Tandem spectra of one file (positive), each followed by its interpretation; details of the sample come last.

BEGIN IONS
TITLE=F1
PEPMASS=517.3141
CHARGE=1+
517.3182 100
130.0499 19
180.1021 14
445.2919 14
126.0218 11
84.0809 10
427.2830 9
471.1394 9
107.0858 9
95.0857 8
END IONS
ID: Small ions: 130.0499 C5H8NO3+, 107.0858 C8H11+, 95.0857 C7H11+, 84.0809 C5H10N+. Retention 3.2 min.

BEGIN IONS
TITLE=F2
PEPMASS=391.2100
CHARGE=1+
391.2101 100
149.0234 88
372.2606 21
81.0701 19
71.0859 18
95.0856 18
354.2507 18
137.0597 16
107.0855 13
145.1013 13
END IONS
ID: Best ion formula, uncertain: C20H32NaO6+. A better scan would help confirm this. Retention 3.2 min.
Annotated peaks: 71.0859 C5H11+ | 81.0701 C6H9+ | 95.0856 C7H11+ | 107.0855 C8H11+ | 137.0597 C8H9O2+ | 145.1013 C11H13+ | 149.0234 C8H5O3+ | 391.2101 C20H32NaO6+ (precursor)

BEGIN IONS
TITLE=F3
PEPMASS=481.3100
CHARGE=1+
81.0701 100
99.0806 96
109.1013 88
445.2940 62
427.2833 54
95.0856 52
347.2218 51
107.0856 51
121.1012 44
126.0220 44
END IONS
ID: Small ions: 109.1013 C8H13+, 107.0856 C8H11+, 95.0856 C7H11+, 81.0701 C6H9+. Retention 3.2 min.

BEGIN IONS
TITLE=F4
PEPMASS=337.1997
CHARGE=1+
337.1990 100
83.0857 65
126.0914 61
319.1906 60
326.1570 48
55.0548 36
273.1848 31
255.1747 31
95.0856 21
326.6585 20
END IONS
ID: Best ion formula, uncertain: C19H29O5+. Retention 3.2 min.
Annotated peaks: 55.0548 C4H7+ | 83.0857 C6H11+ | 95.0856 C7H11+ | 255.1747 C18H23O+ loss of CH6O4 | 273.1848 C18H25O2+ loss of CH2O2 + H2O | 319.1906 C19H27O4+ loss of H2O | 337.1990 C19H29O5+ (precursor)

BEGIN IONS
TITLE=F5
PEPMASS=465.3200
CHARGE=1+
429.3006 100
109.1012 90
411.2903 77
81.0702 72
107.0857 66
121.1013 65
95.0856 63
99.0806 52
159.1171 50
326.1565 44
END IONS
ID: Likely formula C27H44O6 ([M+H]+, ion C27H45O6+). Retention 3.3 min.
Annotated peaks: 81.0702 C6H9+ | 95.0856 C7H11+ | 99.0806 C6H11O+ | 107.0857 C8H11+ | 109.1012 C8H13+ | 159.1171 C12H15+ | 411.2903 C27H39O3+ loss of 3 H2O | 429.3006 C27H41O4+ loss of 2 H2O
Candidates for C27H44O6 [M+H]+, with the chance of each: Ecdysone, CC(C(O)CCC(C)(C)O)C1CCC2(O)C3=CC(=O)C4CC(O)C(O)CC4(C)C3CCC12C (0.11) | 2-Deoxy-20-hydroxyecdysone, CC(C)(O)CCC(O)C(C)(O)C1CCC2(O)C3=CC(=O)C4CC(O)CCC4(C)C3CCC12C (0.04) | something else (0.85)

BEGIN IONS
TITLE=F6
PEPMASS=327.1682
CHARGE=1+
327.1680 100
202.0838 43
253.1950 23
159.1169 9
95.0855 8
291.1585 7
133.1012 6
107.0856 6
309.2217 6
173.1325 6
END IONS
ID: Small ions: 173.1325 C13H17+, 159.1169 C12H15+, 133.1012 C10H13+, 107.0856 C8H11+, 95.0855 C7H11+. Retention 3.4 min.

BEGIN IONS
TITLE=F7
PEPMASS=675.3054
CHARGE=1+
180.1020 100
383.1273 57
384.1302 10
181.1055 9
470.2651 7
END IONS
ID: Candidate ion formulas, none certain: C37H47N4O4S2+ (100% of fragment height). Retention 3.4 min.

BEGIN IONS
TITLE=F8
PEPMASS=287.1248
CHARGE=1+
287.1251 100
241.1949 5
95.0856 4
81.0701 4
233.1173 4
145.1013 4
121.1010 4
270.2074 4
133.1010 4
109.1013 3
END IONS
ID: Likely formula C15H20O4 ([M+Na]+, ion C15H20NaO4+). Retention 3.4 min.
Annotated peaks: 81.0701 C6H9+ | 95.0856 C7H11+ loss of C8H9NaO4 | 109.1013 C8H13+ loss of C7H7NaO4 | 133.1010 C10H13+ loss of C5H7NaO4 | 145.1013 C11H13+ loss of C4H7NaO4 | 233.1173 C14H17O3+ loss of CH3NaO | 287.1251 C15H20NaO4+ (precursor)

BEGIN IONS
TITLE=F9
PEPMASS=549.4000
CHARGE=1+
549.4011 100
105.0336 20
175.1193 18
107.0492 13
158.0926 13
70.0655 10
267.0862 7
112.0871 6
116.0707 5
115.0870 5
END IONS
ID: Tentatively Arg-DCA, CC(CCC(=O)NC(CCCNC(=N)N)C(=O)O)C1CCC2C3CCC4CC(O)CCC4(C)C3CC(O)C12C or a related isomer (C30H52N4O5, [M+H]+). Retention 3.4 min.
Annotated peaks: 70.0655 C4H8N+ | 105.0336 C7H5O+ | 107.0492 C7H7O+ | 112.0871 C5H10N3+ | 115.0870 C5H11N2O+ | 116.0707 C5H10NO2+ | 158.0926 C6H12N3O2+ | 175.1193 C6H15N4O2+ | 549.4011 C30H53N4O5+ (precursor)

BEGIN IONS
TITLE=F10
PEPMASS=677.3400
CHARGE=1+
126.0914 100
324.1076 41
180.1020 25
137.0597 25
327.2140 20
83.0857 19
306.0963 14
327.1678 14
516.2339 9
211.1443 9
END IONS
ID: Small ions: 83.0857 C6H11+. Retention 3.5 min.

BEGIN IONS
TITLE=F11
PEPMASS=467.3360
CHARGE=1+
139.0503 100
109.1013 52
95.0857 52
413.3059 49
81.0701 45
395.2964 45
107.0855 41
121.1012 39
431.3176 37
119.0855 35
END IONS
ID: Best ion formula, uncertain: C27H47O6+. Retention 3.5 min.
Annotated peaks: 81.0701 C6H9+ | 95.0857 C7H11+ | 107.0855 C8H11+ | 109.1013 C8H13+ | 119.0855 C9H11+ | 395.2964 C27H39O2+ loss of H8O4 | 413.3059 C27H41O3+ loss of 3 H2O | 431.3176 C27H43O4+ loss of 2 H2O

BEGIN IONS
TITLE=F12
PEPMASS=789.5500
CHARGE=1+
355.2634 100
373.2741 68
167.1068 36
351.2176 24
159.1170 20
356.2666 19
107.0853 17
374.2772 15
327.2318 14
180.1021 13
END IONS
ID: Small ions: 159.1170 C12H15+, 107.0853 C8H11+. Retention 3.5 min.

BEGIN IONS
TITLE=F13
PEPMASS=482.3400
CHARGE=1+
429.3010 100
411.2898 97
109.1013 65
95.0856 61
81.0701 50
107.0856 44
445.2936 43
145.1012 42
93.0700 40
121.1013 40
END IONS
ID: Small ions: 145.1012 C11H13+, 109.1013 C8H13+, 107.0856 C8H11+, 95.0856 C7H11+, 93.0700 C7H9+, 81.0701 C6H9+. Candidate ion formulas, none certain: C27H49NO4P+ (91% of fragment height). Retention 3.5 min.

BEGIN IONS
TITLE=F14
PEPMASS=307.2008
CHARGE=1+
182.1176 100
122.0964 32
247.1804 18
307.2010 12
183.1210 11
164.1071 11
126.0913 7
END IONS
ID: Best ion formula, uncertain: C17H27N2O3+. Retention 3.5 min.
Annotated peaks: 122.0964 C8H12N+ loss of C9H15NO3 | 126.0913 C7H12NO+ loss of C10H15NO2 | 164.1071 C10H14NO+ loss of C7H13NO2 | 182.1176 C10H16NO2+ loss of C7H11NO | 247.1804 C15H23N2O+ loss of C2H4O2 | 307.2010 C17H27N2O3+ (precursor)

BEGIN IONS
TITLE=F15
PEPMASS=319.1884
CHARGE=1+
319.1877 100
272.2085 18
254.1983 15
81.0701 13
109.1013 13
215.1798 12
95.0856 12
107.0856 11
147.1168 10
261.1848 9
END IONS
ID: Likely formula C17H28O4 ([M+Na]+, ion C17H28NaO4+). Retention 3.5 min.
Annotated peaks: 81.0701 C6H9+ | 95.0856 C7H11+ | 107.0856 C8H11+ | 109.1013 C8H13+ | 147.1168 C11H15+ loss of C6H13NaO4 | 215.1798 C16H23+ loss of CH5NaO4 | 261.1848 C17H25O2+ loss of H3NaO2 | 319.1877 C17H28NaO4+ (precursor)

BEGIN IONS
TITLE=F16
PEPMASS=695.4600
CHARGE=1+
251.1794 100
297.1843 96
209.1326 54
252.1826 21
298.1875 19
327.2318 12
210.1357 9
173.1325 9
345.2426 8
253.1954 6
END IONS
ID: Small ions: 173.1325 C13H17+. Retention 3.6 min.

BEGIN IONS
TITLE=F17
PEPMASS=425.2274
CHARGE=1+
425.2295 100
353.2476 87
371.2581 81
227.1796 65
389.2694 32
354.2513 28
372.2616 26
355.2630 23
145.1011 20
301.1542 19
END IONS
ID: Tentatively Dehydrocholic acid, CC(CCC(=O)O)C1CCC2C3C(=O)CC4CC(=O)CCC4(C)C3CC(=O)C12C or a related isomer (C24H34O5, [M+Na]+). Retention 3.6 min.
Annotated peaks: 145.1011 C11H13+ | 227.1796 C17H23+ loss of C7H11NaO5 | 425.2295 C24H34NaO5+ (precursor)
Candidates for C24H34O5 [M+Na]+, with the chance of each: Dehydrocholic acid, CC(CCC(=O)O)C1CCC2C3C(=O)CC4CC(=O)CCC4(C)C3CC(=O)C12C (0.11) | Telocinobufagin, CC12CCC(O)CC1(O)CCC1C2CCC2(C)C(c3ccc(=O)oc3)CCC12O (0.08) | Gamabufotalin, CC12CCC(O)CC1CCC1C2C(O)CC2(C)C(c3ccc(=O)oc3)CCC12O (0.08) | 12alpha-hydroxybufalin, CC12CCC(O)CC1CCC1C2CC(O)C2(C)C(c3ccc(=O)oc3)CCC12O (0.06) | Bufogenin B, CC12CCC(O)CC1CCC1C2CCC2(C)C(c3ccc(=O)oc3)C(O)CC12O (0.05) | something else (0.62)

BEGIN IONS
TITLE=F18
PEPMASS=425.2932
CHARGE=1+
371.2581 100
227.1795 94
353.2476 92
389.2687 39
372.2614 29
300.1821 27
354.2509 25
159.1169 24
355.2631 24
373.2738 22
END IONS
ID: Small ions: 159.1169 C12H15+. Retention 3.6 min.

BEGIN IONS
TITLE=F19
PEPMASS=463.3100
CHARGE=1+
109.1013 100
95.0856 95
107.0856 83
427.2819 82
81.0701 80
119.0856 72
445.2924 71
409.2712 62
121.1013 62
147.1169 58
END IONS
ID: Small ions: 147.1169 C11H15+, 119.0856 C9H11+, 109.1013 C8H13+, 107.0856 C8H11+, 95.0856 C7H11+, 81.0701 C6H9+. Retention 3.6 min.

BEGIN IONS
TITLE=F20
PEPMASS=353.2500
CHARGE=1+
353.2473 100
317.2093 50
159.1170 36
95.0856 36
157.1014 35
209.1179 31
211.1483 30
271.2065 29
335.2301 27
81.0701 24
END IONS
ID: Best ion formula, uncertain: C24H33O2+. A better scan would help confirm this. Retention 3.6 min.
Annotated peaks: 81.0701 C6H9+ | 95.0856 C7H11+ | 157.1014 C12H13+ loss of C12H20O2 | 159.1170 C12H15+ loss of C12H18O2 | 211.1483 C16H19+ loss of C8H14O2 | 271.2065 C19H27O+ loss of C5H6O | 353.2473 C24H33O2+ (precursor)

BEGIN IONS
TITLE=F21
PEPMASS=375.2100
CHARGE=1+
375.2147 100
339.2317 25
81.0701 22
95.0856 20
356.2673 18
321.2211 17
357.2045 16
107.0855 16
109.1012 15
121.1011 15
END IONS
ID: Small ions: 109.1012 C8H13+, 107.0855 C8H11+, 95.0856 C7H11+, 81.0701 C6H9+. Retention 3.6 min.

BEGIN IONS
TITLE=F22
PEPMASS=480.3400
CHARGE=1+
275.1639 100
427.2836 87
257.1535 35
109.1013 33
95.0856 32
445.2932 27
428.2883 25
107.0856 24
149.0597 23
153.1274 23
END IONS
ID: Small ions: 109.1013 C8H13+, 107.0856 C8H11+, 95.0856 C7H11+. Retention 3.6 min.

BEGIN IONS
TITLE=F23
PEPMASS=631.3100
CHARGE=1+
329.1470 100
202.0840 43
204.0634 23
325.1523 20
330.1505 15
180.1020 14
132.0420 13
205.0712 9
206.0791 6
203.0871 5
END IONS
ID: Best ion formula, uncertain: C33H44N4NaO7+. Retention 3.6 min.
Annotated peaks: 132.0420 C6H7NNaO+ | 180.1020 C10H14NO2+ | 202.0840 C10H13NNaO2+ | 204.0634 C9H11NNaO3+ | 206.0791 C9H13NNaO3+
Candidates for C33H44N4O7 [M+Na]+, with the chance of each: CCC1=C(C)C(Cc2[nH]c(Cc3[nH]c(CC4NC(=O)C(C)=C4CCO)c(C)c3CCC(=O)O)c(CCC(=O)O)c2C)NC1=O (0.25) | something else (0.75)

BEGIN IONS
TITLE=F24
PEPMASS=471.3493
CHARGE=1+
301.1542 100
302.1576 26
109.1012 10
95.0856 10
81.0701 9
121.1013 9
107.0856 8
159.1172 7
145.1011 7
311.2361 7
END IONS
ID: Small ions: 159.1172 C12H15+, 145.1011 C11H13+, 109.1012 C8H13+, 107.0856 C8H11+, 95.0856 C7H11+, 81.0701 C6H9+. Retention 3.7 min.

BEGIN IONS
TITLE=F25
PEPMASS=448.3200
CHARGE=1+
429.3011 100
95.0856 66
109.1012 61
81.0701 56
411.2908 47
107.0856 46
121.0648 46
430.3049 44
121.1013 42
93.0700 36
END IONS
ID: Small ions: 109.1012 C8H13+, 107.0856 C8H11+, 95.0856 C7H11+, 93.0700 C7H9+, 81.0701 C6H9+. Candidate ion formulas, none certain: C30H42NO2+ (91% of fragment height). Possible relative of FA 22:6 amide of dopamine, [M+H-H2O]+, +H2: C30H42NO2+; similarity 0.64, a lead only. Retention 3.7 min.

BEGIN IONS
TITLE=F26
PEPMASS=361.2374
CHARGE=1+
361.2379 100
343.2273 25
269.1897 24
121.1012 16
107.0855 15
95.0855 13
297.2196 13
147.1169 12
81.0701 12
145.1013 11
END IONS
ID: Likely formula C22H32O4 ([M+H]+, ion C22H33O4+). Likely class: Steroids and steroid derivatives. Retention 3.7 min.
Annotated peaks: 81.0701 C6H9+ | 95.0855 C7H11+ | 107.0855 C8H11+ | 145.1013 C11H13+ | 147.1169 C11H15+ | 269.1897 C19H25O+ loss of C3H8O3 | 297.2196 C21H29O+ loss of CH2O2 + H2O | 343.2273 C22H31O3+ loss of H2O | 361.2379 C22H33O4+ (precursor)
Candidates for C22H32O4 [M+H]+, with the chance of each: 9alpha-hydroxy-3-oxo-23,24-bisnorchol-4-en-22-oate, CC(C(=O)O)C1CCC2C3CCC4=CC(=O)CCC4(C)C3(O)CCC12C (0.06) | CC(C(=O)O)C1CCC2C3CCC4CC5CCC4(C)C3(O5)C(=O)CC12C (0.04) | CC(C(=O)O)C1CCC2C3=CC(=O)C4CC(O)CCC4(C)C3CCC21C (in silico) (0.03) | something else (0.87)

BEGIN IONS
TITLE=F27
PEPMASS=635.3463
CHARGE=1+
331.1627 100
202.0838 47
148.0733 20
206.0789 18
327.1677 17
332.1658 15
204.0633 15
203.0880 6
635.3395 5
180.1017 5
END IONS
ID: Best ion formula, uncertain: C33H48N4NaO7+. This ion alone may not settle the call. Retention 3.7 min.
Annotated peaks: 148.0733 C7H11NNaO+ | 180.1017 C10H14NO2+ | 202.0838 C10H13NNaO2+ | 204.0633 C9H11NNaO3+ | 206.0789 C9H13NNaO3+ | 635.3395 C33H48N4NaO7+ (precursor)

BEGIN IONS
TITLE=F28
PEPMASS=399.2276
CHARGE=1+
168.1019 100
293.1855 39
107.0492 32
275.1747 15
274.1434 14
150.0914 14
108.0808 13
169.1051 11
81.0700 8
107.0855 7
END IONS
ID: Likely formula C23H30N2O4 ([M+H]+, ion C23H31N2O4+). Retention 3.7 min.
Annotated peaks: 81.0700 C6H9+ | 107.0492 C7H7O+ | 107.0855 C8H11+ | 108.0808 C7H10N+ | 150.0914 C9H12NO+ | 168.1019 C9H14NO2+ | 274.1434 C16H20NO3+ loss of C7H11NO | 275.1747 C16H23N2O2+ loss of C7H8O2 | 293.1855 C16H25N2O3+ loss of C7H6O

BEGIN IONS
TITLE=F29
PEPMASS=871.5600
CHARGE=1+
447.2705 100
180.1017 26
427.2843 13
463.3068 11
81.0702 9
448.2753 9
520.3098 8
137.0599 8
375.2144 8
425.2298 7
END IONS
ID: Best ion formula, uncertain: C48H80NaO12+. This ion alone may not settle the call. Retention 3.7 min.
Annotated peaks: 81.0702 C6H9+ | 137.0599 C8H9O2+ | 375.2144 C20H32NaO5+ | 425.2298 C24H34NaO5+ | 463.3068 C27H43O6+

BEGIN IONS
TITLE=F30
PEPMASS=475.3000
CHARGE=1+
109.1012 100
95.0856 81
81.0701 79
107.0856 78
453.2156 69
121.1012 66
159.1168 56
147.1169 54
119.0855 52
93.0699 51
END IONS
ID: Small ions: 159.1168 C12H15+, 147.1169 C11H15+, 119.0855 C9H11+, 109.1012 C8H13+, 107.0856 C8H11+, 95.0856 C7H11+, 93.0699 C7H9+, 81.0701 C6H9+. Candidate ion formulas, none certain: C28H44O4P+ (94% of fragment height); C27H43N2O3S+ (94% of fragment height). Retention 3.7 min.

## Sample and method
Sample origin: Rattus norvegicus
Acquired on: Q Exactive
Preparation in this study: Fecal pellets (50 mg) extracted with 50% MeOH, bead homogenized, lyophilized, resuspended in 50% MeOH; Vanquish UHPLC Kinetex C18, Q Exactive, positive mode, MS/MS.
Material: feces
Study: ONR RatStudy
Tags: Sleep Deprivation
